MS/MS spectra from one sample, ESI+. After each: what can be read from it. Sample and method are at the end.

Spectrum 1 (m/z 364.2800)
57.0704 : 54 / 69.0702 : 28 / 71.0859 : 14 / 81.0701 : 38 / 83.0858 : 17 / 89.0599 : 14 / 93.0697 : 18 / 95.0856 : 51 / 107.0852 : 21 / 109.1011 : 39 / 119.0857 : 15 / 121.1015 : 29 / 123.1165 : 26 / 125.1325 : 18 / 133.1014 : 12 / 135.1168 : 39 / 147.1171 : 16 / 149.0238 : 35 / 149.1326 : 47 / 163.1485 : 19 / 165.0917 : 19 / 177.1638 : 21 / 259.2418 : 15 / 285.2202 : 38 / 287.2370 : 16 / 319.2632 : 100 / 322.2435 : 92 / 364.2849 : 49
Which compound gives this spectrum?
Fragments with one fitting formula: 163.1485 C12H19+, 149.1326 C11H17+, 147.1171 C11H15+, 135.1168 C10H15+, 133.1014 C10H13+, 125.1325 C9H17+, 123.1165 C9H15+, 121.1015 C9H13+, 119.0857 C9H11+, 109.1011 C8H13+, 107.0852 C8H11+, 95.0856 C7H11+, 93.0697 C7H9+, 89.0599 C4H9O2+, 83.0858 C6H11+, 81.0701 C6H9+, 71.0859 C5H11+, 69.0702 C5H9+, 57.0704 C4H9+. No formula scored well. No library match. Retention 326 s.

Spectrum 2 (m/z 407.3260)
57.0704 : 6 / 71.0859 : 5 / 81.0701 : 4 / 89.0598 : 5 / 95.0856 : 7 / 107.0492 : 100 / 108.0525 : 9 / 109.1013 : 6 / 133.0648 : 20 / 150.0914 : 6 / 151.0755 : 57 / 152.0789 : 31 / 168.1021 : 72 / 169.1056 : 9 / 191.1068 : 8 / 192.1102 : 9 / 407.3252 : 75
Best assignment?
Tentative formulas, best first: C24H43N2O3+, score 0.88. The first would be C24H42N2O3 as [M+H]+. Under C24H43N2O3+: peaks explained: 191.1068 C12H15O2+, 168.1021 C9H14NO2+, 151.0755 C9H11O2+, 150.0914 C9H12NO+, 133.0648 C9H9O+, 109.1013 C8H13+, 107.0492 C7H7O+, 95.0856 C7H11+, 81.0701 C6H9+, 71.0859 C5H11+, 57.0704 C4H9+. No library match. Retention 330 s.

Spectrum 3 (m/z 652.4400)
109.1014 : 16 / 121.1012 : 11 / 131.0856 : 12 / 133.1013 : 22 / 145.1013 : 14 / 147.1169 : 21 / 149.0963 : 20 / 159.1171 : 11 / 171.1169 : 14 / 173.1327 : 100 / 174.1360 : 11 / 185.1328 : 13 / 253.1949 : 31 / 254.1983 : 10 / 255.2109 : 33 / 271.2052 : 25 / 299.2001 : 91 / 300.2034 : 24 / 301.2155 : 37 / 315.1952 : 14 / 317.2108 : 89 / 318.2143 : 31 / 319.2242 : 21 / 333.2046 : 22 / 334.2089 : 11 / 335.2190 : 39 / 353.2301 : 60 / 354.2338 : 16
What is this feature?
Fragments with one fitting formula: 173.1327 C13H17+, 171.1169 C13H15+, 159.1171 C12H15+, 147.1169 C11H15+, 145.1013 C11H13+, 133.1013 C10H13+, 131.0856 C10H11+, 121.1012 C9H13+, 109.1014 C8H13+. No formula scored well. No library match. Retention 336 s.

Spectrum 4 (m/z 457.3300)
69.0704 : 7 [C5H9+] / 81.0701 : 7 [C6H9+] / 94.9833 : 5 / 95.0854 : 22 [C7H11+] / 109.1013 : 8 [C8H13+] / 114.9884 : 5 / 121.1013 : 11 [C9H13+] / 137.1323 : 7 [C10H17+] / 165.0913 : 100 [C10H13O2+] / 203.1062 : 22 [C13H15O2+] / 205.1222 : 12 [C13H17O2+] / 257.8099 : 6 / 345.7025 : 7 / 418.8642 : 7 / 439.3158 : 18
What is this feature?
Ion formula probably C29H45O4+. Likely class: Prenol lipids. Retention 362 s.
Candidates for C29H44O4 [M+H]+, with the chance of each: CC(=CCCC(C)=CCCC1(C)CCc2c(C)c(O)c(C)c(C)c2O1)CCC=C(CO)CO, p=27%; CC(=CCCC1(C)CCc2c(C)c(O)c(C)c(C)c2O1)CCC=C(C)CCCC(C)C(=O)O (in silico), p=7%; not listed, p=66%

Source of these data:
Organism: Rattus norvegicus
Instrument: Q Exactive
Preparation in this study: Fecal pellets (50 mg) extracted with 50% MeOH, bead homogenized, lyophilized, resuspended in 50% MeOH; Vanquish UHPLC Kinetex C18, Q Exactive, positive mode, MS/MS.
This injection: material: feces
Dataset: ONR RatStudy
Keywords: Sleep Deprivation
